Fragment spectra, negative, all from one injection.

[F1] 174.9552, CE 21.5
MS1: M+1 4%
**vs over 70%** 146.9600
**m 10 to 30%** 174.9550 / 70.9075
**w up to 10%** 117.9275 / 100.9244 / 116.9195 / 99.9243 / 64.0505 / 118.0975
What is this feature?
Reads as inorganic or metal-containing ion. tR 6.4 min.

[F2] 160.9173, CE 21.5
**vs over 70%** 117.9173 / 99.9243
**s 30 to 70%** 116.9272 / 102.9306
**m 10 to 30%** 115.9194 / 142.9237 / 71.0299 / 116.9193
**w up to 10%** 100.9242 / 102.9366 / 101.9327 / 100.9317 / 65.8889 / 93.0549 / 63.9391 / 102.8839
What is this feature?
Reads as inorganic or metal-containing ion. The spectrum may be mixed. tR 6.4 min.

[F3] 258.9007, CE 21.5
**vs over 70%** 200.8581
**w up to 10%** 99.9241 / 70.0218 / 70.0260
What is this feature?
Reads as inorganic or metal-containing ion. This scan alone may not settle the call. tR 6.4 min.

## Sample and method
Sample origin: Solanum lycopersicum
Mass spectrometer: Thermo Q Exactive Plus Orbitrap
Sample: extract: isopropanol/chloroform/methanol lipid extraction; method: C30 reversed phase, negative mode; material: roots; strain: Moneymaker; treatment: control (no waterlogging); chromatography: Reversed phase; Thermo Accucore C30 (150 x 2.1mm,2.6um)
Project: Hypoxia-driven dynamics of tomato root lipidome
